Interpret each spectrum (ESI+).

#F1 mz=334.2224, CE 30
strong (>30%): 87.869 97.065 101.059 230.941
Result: Best ion formula, uncertain: C16H32NO6+. Estimated probability 0.64. The spectrum may be mixed. RT 13.7 min.
Assigned peaks: 97.065 = C6H9O+; 101.059 = C5H9O2+

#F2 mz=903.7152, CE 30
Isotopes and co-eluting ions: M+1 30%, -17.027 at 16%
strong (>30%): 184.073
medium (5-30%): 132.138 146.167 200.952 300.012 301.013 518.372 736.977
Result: A weak lead: PC 42:2;O, C50H96NO9P, [M+NH4]+. Estimated probability 0.62. RT 13.7 min.
Assigned peaks: 132.138 = C7H18NO+; 184.073 = C5H15NO4P+

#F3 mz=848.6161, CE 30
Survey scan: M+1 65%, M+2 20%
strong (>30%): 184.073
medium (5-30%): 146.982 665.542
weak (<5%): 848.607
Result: Best ion formula, uncertain: C49H87NO8P+. RT 13.7 min.
Assigned peaks: 184.073 = C5H15NO4P+; 848.607 = C49H87NO8P+ (precursor)

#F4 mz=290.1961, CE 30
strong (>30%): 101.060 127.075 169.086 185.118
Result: C14H28NO5+; most likely C14H24O5 as [M+NH4]+. No structure assigned. A better scan would help confirm this. Estimated probability 0.72. The spectrum may be mixed. RT 13.7 min.
Assigned peaks: 101.060 = C5H9O2+; 127.075 = C7H11O2+; 185.118 = C10H17O3+

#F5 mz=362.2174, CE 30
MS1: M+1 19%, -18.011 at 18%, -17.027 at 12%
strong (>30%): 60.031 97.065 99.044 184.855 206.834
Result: Ion formula C17H32NO7+; adduct and structure open. A better scan would help confirm this. Some main peaks are unassigned, so the spectrum may be mixed. RT 13.7 min.

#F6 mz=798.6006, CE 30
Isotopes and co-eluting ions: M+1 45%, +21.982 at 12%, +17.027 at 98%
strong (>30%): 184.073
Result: Best ion formula, uncertain: C45H85NO8P+. RT 13.7 min.
Assigned peaks: 184.073 = C5H15NO4P+

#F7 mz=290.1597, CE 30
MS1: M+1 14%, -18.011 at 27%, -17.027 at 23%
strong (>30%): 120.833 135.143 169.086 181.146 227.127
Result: Ion formula C13H24NO6+; adduct and structure open. A better scan would help confirm this. Estimated probability 0.95. RT 13.7 min.
Assigned peaks: 169.086 = C9H13O3+; 227.127 = C12H19O4+ (loss of CH5NO2)

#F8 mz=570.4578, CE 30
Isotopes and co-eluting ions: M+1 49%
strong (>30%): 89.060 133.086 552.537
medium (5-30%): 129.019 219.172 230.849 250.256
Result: C29H64NO9+; most likely C29H60O9 as [M+NH4]+. No structure assigned. A better scan would help confirm this. Estimated probability 0.86. RT 13.7 min.
Chance of each structure for C29H60O9 [M+NH4]+: CCCCCCCCCCCCCOCCOCCOCCOCCOCCOCCOCCOCCO 0.29; CC(C)CCCCCCCCCCOCCOCCOCCOCCOCCOCCOCCOCCO 0.04; CCCCCCCCCCCCOCC(C)OCCOCCOCCOCCOCCOCCOCCO 0.03; other 0.64
Assigned peaks: 89.060 = C4H9O2+; 129.019 = C5H5O4+; 133.086 = C6H13O3+

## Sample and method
Organism or sample type: Caenorhabditis elegans
MS platform: Thermo Orbitrap ID-X Tribrid
Method: positive mode lipidomics, C18
Medium: NGM plates with OP50, 51 mM NaCl
Time: day 1 adult
Genotype: wild type
Material: whole worms (day 1 adults)
Sample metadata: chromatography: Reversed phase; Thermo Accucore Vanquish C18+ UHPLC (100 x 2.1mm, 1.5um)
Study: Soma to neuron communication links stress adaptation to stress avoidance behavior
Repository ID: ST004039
